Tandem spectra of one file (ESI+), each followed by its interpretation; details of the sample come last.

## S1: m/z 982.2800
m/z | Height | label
280.9927 | 948 | 
282.0210 | 337 | C8H10O11+•
282.9822 | 406 | C6H5NO12+•
298.9704 | 214 | 
340.9621 | 474 | C8H5O15+
355.0049 | 621 | 
355.9944 | 219 | C5H10NO17+
357.0142 | 364 | C6H13O17+
429.0320 | 999 | C16H13O14+
430.0216 | 537 | 
431.0237 | 895 | C19H11O12+
502.9876 | 675 | 
504.0267 | 496 | 
505.0049 | 769 | 
Call: Ion formula probably C43H52NO25+. This scan alone may not settle the call. (p = 0.73). Retention time: 1470 s.

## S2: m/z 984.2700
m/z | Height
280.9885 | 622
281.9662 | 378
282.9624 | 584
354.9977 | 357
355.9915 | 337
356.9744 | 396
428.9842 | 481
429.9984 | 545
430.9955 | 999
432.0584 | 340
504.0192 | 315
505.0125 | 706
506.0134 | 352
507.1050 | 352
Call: Reads as siloxane background ion. This scan alone may not settle the call. (p = 0.93). Retention time: 1470 s.

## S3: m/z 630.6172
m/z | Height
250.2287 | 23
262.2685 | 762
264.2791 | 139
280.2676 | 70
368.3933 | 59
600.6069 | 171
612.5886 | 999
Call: Reads as inorganic or metal-containing ion. (p = 0.80). Retention time: 1474 s.

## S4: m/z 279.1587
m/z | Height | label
149.0234 | 999 | C8H5O3+ loss of C8H18O
Call: Ion C16H23O4+, likely [M+H]+ of C16H22O4; structure open. (p = 0.78). Retention time: 1476 s.
Ranked candidates for C16H22O4 [M+H]+: Dibutyl phthalate, CCCCOC(=O)c1ccccc1C(=O)OCCCC, p=27% | Diisobutyl phthalate, CC(C)COC(=O)c1ccccc1C(=O)OCC(C)C, p=8% | Octyl hydrogen phthalate, CCCCCCCCOC(=O)c1ccccc1C(=O)O, p=7% | none of these, p=58%

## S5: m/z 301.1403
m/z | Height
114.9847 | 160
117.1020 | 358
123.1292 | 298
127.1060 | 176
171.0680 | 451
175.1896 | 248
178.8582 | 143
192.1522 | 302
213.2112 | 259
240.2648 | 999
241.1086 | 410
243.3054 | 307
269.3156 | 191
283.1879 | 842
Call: The ion is C16H22NaO4+. Another ion of the same compound would help confirm this. Much of the strong signal is not assigned to this ion. Retention time: 1477 s.

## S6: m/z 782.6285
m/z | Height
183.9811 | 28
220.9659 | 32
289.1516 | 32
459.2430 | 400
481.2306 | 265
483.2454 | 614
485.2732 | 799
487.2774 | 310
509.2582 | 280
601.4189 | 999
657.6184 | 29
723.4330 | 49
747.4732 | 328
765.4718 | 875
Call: The ion is C49H84NO6+. This scan alone may not settle the call. Much of the strong signal is not assigned to this ion. Retention time: 1477 s.

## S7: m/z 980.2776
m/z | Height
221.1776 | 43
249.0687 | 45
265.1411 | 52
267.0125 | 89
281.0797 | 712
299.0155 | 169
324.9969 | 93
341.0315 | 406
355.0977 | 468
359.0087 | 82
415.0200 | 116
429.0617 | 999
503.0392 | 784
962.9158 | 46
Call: Reads as siloxane background ion. This scan alone may not settle the call. (p = 0.93). Retention time: 1478 s.

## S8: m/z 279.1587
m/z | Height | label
149.0233 | 999 | C8H5O3+ loss of C8H18O
Call: Ion C16H23O4+, likely [M+H]+ of C16H22O4; structure open. (p = 0.78). Retention time: 1485 s.
Ranked candidates for C16H22O4 [M+H]+: Dibutyl phthalate, CCCCOC(=O)c1ccccc1C(=O)OCCCC, p=27% | Diisobutyl phthalate, CC(C)COC(=O)c1ccccc1C(=O)OCC(C)C, p=7% | Octyl hydrogen phthalate, CCCCCCCCOC(=O)c1ccccc1C(=O)O, p=7% | none of these, p=59%

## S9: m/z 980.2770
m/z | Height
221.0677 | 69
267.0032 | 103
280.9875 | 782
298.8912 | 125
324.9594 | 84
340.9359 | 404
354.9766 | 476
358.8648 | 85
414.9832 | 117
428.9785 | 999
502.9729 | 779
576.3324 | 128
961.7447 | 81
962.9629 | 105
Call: Reads as siloxane background ion. This scan alone may not settle the call. (p = 0.93). Retention time: 1488 s.

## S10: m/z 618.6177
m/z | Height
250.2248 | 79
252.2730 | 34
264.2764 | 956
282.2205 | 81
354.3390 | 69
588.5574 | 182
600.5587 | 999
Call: Ion formula probably C41H80NO2+. Much of the strong signal is not assigned to this ion. Retention time: 1490 s.

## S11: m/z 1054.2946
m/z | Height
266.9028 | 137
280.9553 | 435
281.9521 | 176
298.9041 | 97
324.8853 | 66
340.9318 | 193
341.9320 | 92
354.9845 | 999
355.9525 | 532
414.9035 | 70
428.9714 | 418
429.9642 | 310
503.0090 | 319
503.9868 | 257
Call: Reads as siloxane background ion. This scan alone may not settle the call. (p = 0.93). Retention time: 1495 s.

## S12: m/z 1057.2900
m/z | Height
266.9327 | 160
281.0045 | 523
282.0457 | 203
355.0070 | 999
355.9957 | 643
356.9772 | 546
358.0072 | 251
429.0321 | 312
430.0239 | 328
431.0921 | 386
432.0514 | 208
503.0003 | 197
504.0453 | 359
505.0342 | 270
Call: Reads as siloxane background ion. This scan alone may not settle the call. (p = 0.93). Retention time: 1498 s.

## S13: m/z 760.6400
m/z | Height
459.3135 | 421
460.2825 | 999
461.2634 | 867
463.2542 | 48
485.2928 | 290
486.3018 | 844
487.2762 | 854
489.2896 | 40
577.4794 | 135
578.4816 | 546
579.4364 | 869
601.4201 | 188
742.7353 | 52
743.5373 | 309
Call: Ion formula probably C47H86NO6+. This scan alone may not settle the call. Much of the strong signal is not assigned to this ion. Retention time: 1502 s.

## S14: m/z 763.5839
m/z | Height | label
95.0854 | 10 | C7H11+
109.1013 | 7 | C8H13+
147.0806 | 79 | C10H11O+
187.0730 | 14 | C10H12NaO2+
239.2372 | 9 | C16H31O+
265.2530 | 12 | C18H33O+
459.3472 | 106 | C29H47O4+
481.3293 | 154 | 
485.3633 | 99 | C31H49O4+
507.3446 | 164 | C31H48NaO4+
577.5192 | 128 | 
599.5015 | 97 | 
763.5856 | 999 | C47H80NaO6+ (precursor)
Call: Ion C47H80NaO6+, likely [M+Na]+ of C47H80O6; structure open. Another ion of the same compound would help confirm this. (p = 0.89). Retention time: 1502 s.

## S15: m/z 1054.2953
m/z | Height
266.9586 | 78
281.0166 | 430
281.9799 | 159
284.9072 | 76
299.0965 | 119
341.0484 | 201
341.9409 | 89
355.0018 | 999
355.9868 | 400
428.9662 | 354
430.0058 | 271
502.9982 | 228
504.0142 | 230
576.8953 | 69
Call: Reads as siloxane background ion. This scan alone may not settle the call. (p = 0.93). Retention time: 1504 s.

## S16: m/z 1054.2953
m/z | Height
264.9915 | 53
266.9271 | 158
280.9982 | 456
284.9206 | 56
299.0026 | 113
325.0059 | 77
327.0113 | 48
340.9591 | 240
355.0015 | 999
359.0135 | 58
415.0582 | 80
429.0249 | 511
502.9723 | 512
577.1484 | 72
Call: Reads as siloxane background ion. This scan alone may not settle the call. (p = 0.93). Retention time: 1504 s.

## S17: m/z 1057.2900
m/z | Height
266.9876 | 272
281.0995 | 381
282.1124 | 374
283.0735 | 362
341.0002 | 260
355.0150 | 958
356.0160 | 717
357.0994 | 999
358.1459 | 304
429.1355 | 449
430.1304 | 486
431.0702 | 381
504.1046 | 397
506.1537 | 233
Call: Reads as siloxane background ion. This scan alone may not settle the call. (p = 0.93). Retention time: 1508 s.

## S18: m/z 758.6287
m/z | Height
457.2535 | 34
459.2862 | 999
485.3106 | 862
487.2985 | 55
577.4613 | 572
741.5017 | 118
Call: The ion is C47H84NO6+. This scan alone may not settle the call. Much of the strong signal is not assigned to this ion. Retention time: 1510 s.

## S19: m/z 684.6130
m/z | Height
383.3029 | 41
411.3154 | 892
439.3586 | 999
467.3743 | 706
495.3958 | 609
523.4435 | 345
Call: Ion formula probably C41H82NO6+. This scan alone may not settle the call. Much of the strong signal is not assigned to this ion. Retention time: 1510 s.

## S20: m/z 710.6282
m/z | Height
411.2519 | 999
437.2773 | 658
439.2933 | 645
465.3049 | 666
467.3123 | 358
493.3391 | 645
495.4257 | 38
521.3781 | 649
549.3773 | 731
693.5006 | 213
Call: The ion is C43H84NO6+. This scan alone may not settle the call. Much of the strong signal is not assigned to this ion. Retention time: 1512 s.

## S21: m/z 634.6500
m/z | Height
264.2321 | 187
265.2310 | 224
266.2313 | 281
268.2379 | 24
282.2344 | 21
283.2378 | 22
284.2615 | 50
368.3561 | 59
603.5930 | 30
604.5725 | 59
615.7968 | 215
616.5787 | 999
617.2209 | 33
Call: The ion is C42H84NO2+. This scan alone may not settle the call. Much of the strong signal is not assigned to this ion. Retention time: 1513 s.

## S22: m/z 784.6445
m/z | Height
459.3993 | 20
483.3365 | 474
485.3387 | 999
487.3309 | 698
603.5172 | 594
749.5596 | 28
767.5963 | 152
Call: The ion is C49H86NO6+. This scan alone may not settle the call. Retention time: 1515 s.

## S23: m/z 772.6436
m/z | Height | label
95.0854 | 67 | C7H11+
109.1011 | 50 | C8H13+
147.0806 | 175 | C10H11O+
161.1326 | 819 | C12H17+
237.2216 | 67 | C16H29O+
239.2370 | 45 | C16H31O+
264.2688 | 87 | C18H34N+
473.3628 | 179 | C30H49O4+
485.3630 | 105 | C31H49O4+
499.3787 | 334 | C32H51O4+
501.3945 | 262 | C32H53O4+
527.4106 | 67 | C34H55O4+
549.4879 | 999 | C35H65O4+
591.5353 | 110 | C38H71O4+ loss of C10H15NO2
Call: Ion formula probably C48H86NO6+. Retention time: 1517 s.

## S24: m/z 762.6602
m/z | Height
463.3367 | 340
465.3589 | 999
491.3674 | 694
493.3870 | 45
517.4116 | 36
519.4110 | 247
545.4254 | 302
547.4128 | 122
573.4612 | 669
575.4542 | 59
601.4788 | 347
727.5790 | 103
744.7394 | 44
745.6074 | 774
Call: The ion is C47H88NO6+. This scan alone may not settle the call. Much of the strong signal is not assigned to this ion. Retention time: 1520 s.

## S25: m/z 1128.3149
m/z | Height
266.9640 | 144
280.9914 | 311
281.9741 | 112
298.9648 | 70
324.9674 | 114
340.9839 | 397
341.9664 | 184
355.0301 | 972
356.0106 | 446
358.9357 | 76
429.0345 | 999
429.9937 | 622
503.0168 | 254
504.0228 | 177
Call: Reads as siloxane background ion. This scan alone may not settle the call. (p = 0.93). Retention time: 1520 s.

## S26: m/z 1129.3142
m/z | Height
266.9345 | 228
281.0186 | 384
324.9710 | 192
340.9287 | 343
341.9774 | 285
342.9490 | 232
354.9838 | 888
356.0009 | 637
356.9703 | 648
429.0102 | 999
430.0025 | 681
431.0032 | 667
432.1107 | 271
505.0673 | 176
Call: Reads as siloxane background ion. This scan alone may not settle the call. (p = 0.93). Retention time: 1522 s.

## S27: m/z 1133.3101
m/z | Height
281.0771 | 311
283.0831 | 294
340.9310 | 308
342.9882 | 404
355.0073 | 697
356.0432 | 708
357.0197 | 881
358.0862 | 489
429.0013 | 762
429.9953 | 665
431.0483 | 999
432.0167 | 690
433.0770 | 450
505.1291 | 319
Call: Reads as siloxane background ion. This scan alone may not settle the call. (p = 0.93). Retention time: 1524 s.

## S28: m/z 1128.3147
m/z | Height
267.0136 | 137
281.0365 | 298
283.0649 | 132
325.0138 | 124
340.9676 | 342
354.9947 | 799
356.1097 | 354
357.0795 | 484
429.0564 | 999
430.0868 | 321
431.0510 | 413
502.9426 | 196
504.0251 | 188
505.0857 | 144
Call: Reads as siloxane background ion. This scan alone may not settle the call. (p = 0.93). Retention time: 1528 s.

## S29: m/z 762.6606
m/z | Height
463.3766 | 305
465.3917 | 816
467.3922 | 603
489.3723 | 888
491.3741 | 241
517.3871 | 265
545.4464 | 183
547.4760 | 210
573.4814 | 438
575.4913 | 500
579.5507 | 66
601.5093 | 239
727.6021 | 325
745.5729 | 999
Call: The ion is C47H88NO6+. This scan alone may not settle the call. Much of the strong signal is not assigned to this ion. Retention time: 1528 s.

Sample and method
Species: Homo sapiens
Mass spectrometer: LTQ Velos ETD
Sample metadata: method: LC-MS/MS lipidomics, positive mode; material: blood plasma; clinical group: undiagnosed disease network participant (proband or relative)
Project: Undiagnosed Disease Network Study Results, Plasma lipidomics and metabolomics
